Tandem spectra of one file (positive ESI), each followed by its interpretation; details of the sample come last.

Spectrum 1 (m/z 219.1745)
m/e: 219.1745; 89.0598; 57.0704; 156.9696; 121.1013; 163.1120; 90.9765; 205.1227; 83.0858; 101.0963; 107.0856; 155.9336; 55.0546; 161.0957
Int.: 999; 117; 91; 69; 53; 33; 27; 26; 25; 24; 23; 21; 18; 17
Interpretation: Tentative composition C15H23O+. RT 303 s.

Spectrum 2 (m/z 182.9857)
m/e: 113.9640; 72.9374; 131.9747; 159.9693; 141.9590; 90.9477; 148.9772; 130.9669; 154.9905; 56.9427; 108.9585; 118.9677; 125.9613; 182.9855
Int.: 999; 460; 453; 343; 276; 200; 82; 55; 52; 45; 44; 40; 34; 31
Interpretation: Reads as inorganic or metal-containing ion. RT 306 s.

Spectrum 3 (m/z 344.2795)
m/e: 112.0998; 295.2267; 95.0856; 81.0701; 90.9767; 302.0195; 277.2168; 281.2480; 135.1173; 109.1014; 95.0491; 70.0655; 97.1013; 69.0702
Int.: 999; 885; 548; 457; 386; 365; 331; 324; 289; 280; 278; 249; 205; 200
ann: -; C18H31O3+ loss of CH7NO; C7H11+; C6H9+; -; -; C18H29O2+ loss of CH9NO2; C18H33O2+ loss of CH5NO2; C10H15+; C8H13+; C6H7O+; -; C7H13+; C5H9+
Interpretation: The ion is C19H38NO4+. RT 300 s.

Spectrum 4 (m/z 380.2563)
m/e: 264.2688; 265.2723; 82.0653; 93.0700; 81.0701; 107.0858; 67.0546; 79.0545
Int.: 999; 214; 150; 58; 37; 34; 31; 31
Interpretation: Probably SPBP 18:1;O2, C18H38NO5P, as [M+H]+. Much of the strong signal is not assigned to this ion. RT 291 s.

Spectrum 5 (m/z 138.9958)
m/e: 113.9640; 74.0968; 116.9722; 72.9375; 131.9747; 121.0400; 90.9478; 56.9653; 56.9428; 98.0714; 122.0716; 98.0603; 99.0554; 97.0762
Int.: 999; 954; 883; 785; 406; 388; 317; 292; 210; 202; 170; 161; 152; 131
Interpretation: No confident match or formula. RT 297 s.

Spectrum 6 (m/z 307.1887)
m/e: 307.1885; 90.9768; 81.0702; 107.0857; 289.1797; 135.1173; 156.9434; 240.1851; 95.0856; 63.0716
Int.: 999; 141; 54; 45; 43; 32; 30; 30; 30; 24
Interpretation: The ion is C16H28NaO4+. This ion alone may not settle the call. RT 292 s.

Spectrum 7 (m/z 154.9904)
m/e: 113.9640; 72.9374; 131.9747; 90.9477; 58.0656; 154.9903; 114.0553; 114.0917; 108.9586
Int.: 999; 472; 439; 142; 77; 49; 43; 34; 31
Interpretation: Reads as inorganic or metal-containing ion. RT 304 s.

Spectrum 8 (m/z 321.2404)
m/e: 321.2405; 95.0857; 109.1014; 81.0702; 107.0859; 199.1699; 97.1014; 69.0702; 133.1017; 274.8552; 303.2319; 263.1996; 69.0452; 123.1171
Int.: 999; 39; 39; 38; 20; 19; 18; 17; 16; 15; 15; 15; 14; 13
ann: C18H34NaO3+ precursor; C7H11+; C8H13+; C6H9+; C8H11+; C12H23O2+ loss of C6H11NaO; C7H13+; C5H9+; C10H13+ loss of C8H21NaO3; -; -; C15H28NaO2+ loss of C3H6O; -; C9H15+ loss of C9H19NaO3
Interpretation: Tentative composition C18H34NaO3+. RT 305 s.
Candidates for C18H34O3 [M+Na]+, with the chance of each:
- FA 18:1+1O, CCCCCCCCC1OC1CCCCCCCC(=O)O, p=26%
- 12-Oxooctadecanoic acid, CCCCCCC(=O)CCCCCCCCCCC(=O)O, p=10%
- 10-Oxooctadecanoic acid, CCCCCCCCC(=O)CCCCCCCCC(=O)O, p=4%
- 6-keto stearic acid, CCCCCCCCCCCCC(=O)CCCCC(=O)O, p=3%
- none of these, p=57%

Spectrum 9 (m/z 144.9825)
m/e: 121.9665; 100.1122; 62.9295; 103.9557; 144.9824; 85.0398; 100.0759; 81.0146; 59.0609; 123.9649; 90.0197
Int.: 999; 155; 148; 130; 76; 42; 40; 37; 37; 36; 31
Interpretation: Reads as inorganic or metal-containing ion. RT 300 s.

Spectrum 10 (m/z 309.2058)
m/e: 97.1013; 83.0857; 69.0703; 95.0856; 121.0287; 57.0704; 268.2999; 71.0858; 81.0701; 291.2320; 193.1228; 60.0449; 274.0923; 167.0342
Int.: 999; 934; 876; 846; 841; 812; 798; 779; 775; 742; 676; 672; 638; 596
ann: C7H13+; C6H11+; C5H9+; C7H11+; C7H5O2+ loss of C11H24O2; C4H9+; -; C5H11+; C6H9+; -; C12H17O2+ loss of C6H12O2; -; -; C8H7O4+ loss of C10H22
Interpretation: The ion is C18H29O4+. A better scan would help confirm this. RT 310 s.

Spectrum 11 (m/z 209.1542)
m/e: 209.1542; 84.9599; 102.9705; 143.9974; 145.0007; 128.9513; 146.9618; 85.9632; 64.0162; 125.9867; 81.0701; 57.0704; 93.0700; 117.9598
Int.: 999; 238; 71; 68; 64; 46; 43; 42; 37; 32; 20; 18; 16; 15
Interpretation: The ion is C13H21O2+. A better scan would help confirm this. RT 294 s.

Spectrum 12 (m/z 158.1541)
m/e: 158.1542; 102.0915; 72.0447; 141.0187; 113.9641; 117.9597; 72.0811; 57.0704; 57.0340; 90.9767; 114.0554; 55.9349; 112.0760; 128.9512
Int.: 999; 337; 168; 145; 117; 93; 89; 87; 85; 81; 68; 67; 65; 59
ann: C9H20NO+ precursor; C5H12NO+ loss of C4H8; C3H6NO+ loss of C6H14; -; -; -; C4H10N+ loss of C5H10O; C4H9+ loss of C5H11NO; C3H5O+ loss of C6H15N; -; -; -; -; -
Interpretation: Ion C9H20NO+, likely [M+H]+ of C9H19NO; structure open. RT 294 s.

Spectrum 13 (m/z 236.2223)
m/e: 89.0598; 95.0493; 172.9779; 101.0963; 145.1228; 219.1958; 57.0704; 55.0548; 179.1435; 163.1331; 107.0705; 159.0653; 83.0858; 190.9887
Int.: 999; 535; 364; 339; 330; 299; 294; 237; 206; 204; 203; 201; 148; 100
ann: -; -; -; C6H13O+ loss of C6H17NO2; -; C12H27O3+ loss of NH3; C4H9+ loss of C8H21NO3; C4H7+ loss of C8H23NO3; -; C8H19O3+ loss of C4H11N; C4H11O3+ loss of C8H19N; -; C6H11+ loss of C6H19NO3; -
Interpretation: Likely 1-[2-(2-butoxyethoxy)ethoxy]butane, CCCCOCCOCCOCCCC (C12H26O3, [M+NH4]+). RT 297 s.
Candidates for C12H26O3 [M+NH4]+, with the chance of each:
- 1-[2-(2-butoxyethoxy)ethoxy]butane, CCCCOCCOCCOCCCC, p=73%
- none of these, p=27%

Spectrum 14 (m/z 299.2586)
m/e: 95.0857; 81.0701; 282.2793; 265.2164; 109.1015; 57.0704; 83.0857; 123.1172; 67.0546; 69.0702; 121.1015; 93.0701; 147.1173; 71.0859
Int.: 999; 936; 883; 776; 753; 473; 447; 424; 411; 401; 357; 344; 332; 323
ann: C7H11+; C6H9+; -; C17H29O2+ loss of CH6O; C8H13+ loss of C10H22O3; C4H9+; C6H11+; C9H15+ loss of C9H20O3; C5H7+; C5H9+; C9H13+ loss of C9H22O3; C7H9+; C11H15+ loss of C7H20O3; C5H11+
Interpretation: Probably FA 18:1;O, C18H34O3, as [M+H]+. RT 307 s.

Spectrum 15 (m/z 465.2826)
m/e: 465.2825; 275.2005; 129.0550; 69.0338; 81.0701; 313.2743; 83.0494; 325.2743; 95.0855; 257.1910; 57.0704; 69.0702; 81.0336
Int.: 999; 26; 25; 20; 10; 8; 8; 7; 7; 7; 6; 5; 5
ann: C24H42NaO7+ precursor; C18H27O2+ loss of C6H15NaO5; C6H9O3+; C4H5O+; C6H9+; C19H37O3+ loss of C5H5NaO4; C5H7O+; C20H37O3+ loss of C4H5NaO4; C7H11+; -; C4H9+; C5H9+; C5H5O+
Interpretation: Ion C24H42NaO7+, likely [M+Na]+ of C24H42O7; structure open. This ion alone may not settle the call. RT 307 s.

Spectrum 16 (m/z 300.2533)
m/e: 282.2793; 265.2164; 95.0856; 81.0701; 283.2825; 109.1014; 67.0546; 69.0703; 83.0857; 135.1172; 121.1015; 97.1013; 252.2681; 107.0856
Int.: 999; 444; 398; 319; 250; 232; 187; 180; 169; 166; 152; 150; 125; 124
ann: -; C17H29O2+ loss of H2O + NH3; C7H11+; C6H9+; -; C8H13+ loss of C9H21NO3; C5H7+; C5H9+; C6H11+; C10H15+ loss of C7H19NO3; C9H13+ loss of C8H21NO3; C7H13+; -; C8H11+ loss of C9H23NO3
Interpretation: Tentative composition C17H34NO3+. RT 304 s.

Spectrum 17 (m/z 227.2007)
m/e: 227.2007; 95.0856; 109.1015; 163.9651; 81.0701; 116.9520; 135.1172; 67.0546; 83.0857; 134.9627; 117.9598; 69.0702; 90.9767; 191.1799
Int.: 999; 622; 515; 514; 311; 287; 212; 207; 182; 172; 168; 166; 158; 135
ann: C14H27O2+ precursor; C7H11+ loss of C7H16O2; C8H13+ loss of C6H14O2; -; C6H9+ loss of C8H18O2; -; -; C5H7+ loss of C9H20O2; C6H11+ loss of C8H16O2; -; -; C5H9+ loss of C9H18O2; -; C14H23+ loss of 2 H2O
Interpretation: Ion C14H27O2+, likely [M+H]+ of C14H26O2; structure open. RT 300 s.
Candidates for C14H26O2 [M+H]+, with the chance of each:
- oxacyclopentadecan-8-one, O=C1CCCCCCCOCCCCCC1, p=6%
- 14-hydroxytetradec-9-en-2-one, CC(=O)CCCCCCC=CCCCCO, p=5%
- tetradeca-5,9-diene-1,14-diol, OCCCCC=CCCC=CCCCCO, p=4%
- none of these, p=85%

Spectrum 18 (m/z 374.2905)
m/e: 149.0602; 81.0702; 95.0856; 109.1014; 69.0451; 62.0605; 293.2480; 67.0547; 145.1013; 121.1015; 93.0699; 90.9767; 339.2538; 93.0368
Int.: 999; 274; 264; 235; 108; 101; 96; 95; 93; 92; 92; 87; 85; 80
ann: C9H9O2+; C6H9+; C7H11+; C8H13+; -; C2H8NO+; C19H33O2+ loss of CH7NO3; C5H7+; C11H13+; C9H13+; C7H9+; -; C20H35O4+ loss of H2O + NH3; -
Interpretation: Tentative composition C20H40NO5+. RT 298 s.

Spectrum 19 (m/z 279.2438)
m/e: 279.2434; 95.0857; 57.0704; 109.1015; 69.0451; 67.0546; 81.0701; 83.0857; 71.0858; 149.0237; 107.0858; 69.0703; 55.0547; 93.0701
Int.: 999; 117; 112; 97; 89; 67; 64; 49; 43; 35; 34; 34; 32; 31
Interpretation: Small ions: 109.1015 C8H13+, 107.0858 C8H11+, 95.0857 C7H11+, 93.0701 C7H9+, 83.0857 C6H11+, 81.0701 C6H9+, 71.0858 C5H11+, 69.0703 C5H9+, 69.0451 C3H5N2+, 67.0546 C5H7+, 57.0704 C4H9+, 55.0547 C4H7+. Candidate ion formulas, none certain: C17H31N2O+ (score 0.24, explains 92%). RT 293 s.

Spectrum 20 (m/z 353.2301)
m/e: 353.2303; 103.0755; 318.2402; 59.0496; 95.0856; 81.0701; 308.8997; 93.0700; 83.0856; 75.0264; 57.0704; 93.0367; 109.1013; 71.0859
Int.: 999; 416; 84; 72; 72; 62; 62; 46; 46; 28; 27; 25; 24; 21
ann: C18H34NaO5+ precursor; C5H11O2+; -; C3H7O+; C7H11+; C6H9+; -; C7H9+; C6H11+; -; C4H9+; -; C8H13+; C5H11+
Interpretation: Ion C18H34NaO5+, likely [M+Na]+ of C18H34O5; structure open. RT 302 s.

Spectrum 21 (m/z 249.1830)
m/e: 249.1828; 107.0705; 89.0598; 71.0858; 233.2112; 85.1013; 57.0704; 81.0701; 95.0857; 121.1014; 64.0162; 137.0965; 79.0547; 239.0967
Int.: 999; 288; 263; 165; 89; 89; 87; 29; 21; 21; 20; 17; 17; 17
ann: C14H26NaO2+ precursor; -; -; C5H11+ loss of C9H15NaO2; -; C6H13+ loss of C8H13NaO2; C4H9+ loss of C10H17NaO2; C6H9+ loss of C8H17NaO2; C7H11+ loss of C7H15NaO2; C9H13+ loss of C5H13NaO2; -; C9H13O+ loss of C5H13NaO; C6H7+ loss of C8H19NaO2; -
Interpretation: Tentative composition C14H26NaO2+. RT 299 s.

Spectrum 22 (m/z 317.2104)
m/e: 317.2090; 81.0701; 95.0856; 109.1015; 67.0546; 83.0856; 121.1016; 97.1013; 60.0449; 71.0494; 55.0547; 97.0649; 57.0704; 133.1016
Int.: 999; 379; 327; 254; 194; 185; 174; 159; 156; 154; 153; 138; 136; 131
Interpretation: Small ions: 133.1016 C10H13+, 121.1016 C9H13+, 109.1015 C8H13+, 97.1013 C7H13+, 97.0649 C6H9O+, 95.0856 C7H11+, 83.0856 C6H11+, 81.0701 C6H9+, 71.0494 C4H7O+, 67.0546 C5H7+, 60.0449 C2H6NO+, 57.0704 C4H9+, 55.0547 C4H7+. RT 306 s.

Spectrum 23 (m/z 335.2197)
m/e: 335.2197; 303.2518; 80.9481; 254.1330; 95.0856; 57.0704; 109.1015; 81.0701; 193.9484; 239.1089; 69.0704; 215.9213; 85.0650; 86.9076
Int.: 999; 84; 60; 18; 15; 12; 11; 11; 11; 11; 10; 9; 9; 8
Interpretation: Tentative composition C18H32NaO4+. A better scan would help confirm this. RT 292 s.

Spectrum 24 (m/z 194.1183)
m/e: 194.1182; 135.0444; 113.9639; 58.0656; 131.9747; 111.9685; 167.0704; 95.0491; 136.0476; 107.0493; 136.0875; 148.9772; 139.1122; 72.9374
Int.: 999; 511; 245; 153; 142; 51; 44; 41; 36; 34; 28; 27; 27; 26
ann: C11H16NO2+ precursor; C8H7O2+ loss of C3H9N; -; C3H8N+ loss of C8H8O2; -; -; -; C6H7O+ loss of C5H9NO; -; C7H7O+ loss of C4H9NO; -; -; C9H15O+ loss of C2HNO; -
Interpretation: Tentatively (4-carboxyphenyl)methyl-trimethylazanium, C[N+](C)(C)Cc1ccc(C(=O)O)cc1 (C11H16NO2, [M]+). RT 308 s.
Candidates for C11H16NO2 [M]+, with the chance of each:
- (4-carboxyphenyl)methyl-trimethylazanium, C[N+](C)(C)Cc1ccc(C(=O)O)cc1, p=58%
- none of these, p=42%

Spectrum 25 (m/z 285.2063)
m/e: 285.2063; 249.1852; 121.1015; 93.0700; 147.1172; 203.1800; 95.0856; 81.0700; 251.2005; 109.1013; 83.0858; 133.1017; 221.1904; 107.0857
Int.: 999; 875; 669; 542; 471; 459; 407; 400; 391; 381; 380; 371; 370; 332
ann: C16H29O4+ precursor; C16H25O2+ loss of 2 H2O; C9H13+ loss of C7H16O4; C7H9+ loss of C9H20O4; C11H15+ loss of C5H14O4; C15H23+ loss of CH6O4; C7H11+ loss of C9H18O4; C6H9+; -; C8H13+ loss of C8H16O4; C6H11+; C10H13+ loss of C6H16O4; C15H25O+ loss of CH2O2 + H2O; C8H11+ loss of C8H18O4
Interpretation: The ion is C16H29O4+. RT 291 s.

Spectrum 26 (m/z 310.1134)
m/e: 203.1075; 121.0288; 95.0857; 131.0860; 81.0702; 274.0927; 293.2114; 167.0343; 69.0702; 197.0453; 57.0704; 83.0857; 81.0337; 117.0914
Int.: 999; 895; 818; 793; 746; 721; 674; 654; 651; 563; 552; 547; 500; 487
ann: -; C7H5O2+ loss of C4H15NO7; C7H11+; C10H11+ loss of CH9NO9; C6H9+; C11H16NO7+ loss of 2 H2O; -; C8H7O4+ loss of C3H13NO5; C5H9+; C9H9O5+ loss of C2H11NO4; C4H9+; C6H11+; C5H5O+; C6H13O2+ loss of C5H7NO7
Interpretation: Tentative composition C11H20NO9+. RT 295 s.

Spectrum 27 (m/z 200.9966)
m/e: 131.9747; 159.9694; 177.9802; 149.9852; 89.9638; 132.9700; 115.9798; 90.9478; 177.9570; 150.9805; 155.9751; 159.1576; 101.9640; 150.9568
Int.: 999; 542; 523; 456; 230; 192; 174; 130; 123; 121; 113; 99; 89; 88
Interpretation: Reads as inorganic or metal-containing ion. RT 294 s.

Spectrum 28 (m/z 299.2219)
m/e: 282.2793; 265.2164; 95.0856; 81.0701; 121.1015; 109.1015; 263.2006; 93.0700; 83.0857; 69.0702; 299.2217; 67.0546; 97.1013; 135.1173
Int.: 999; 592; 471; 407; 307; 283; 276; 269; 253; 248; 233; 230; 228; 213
ann: -; -; C7H11+; C6H9+; C9H13+ loss of C8H18O4; C8H13+ loss of C9H18O4; C17H27O2+ loss of 2 H2O; C7H9+; C6H11+; C5H9+; C17H31O4+ precursor; C5H7+; C7H13+; C10H15+ loss of C7H16O4
Interpretation: Ion C17H31O4+, likely [M+H]+ of C17H30O4; structure open. RT 302 s.

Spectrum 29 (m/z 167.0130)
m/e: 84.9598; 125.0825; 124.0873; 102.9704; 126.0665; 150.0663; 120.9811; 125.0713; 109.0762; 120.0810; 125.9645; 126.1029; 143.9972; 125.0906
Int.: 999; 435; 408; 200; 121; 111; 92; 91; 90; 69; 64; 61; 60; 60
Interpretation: No annotation. RT 308 s.

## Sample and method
Species: Mus musculus
Acquired on: Q Exactive
This injection: time: 10 weeks; material: blood plasma
Title: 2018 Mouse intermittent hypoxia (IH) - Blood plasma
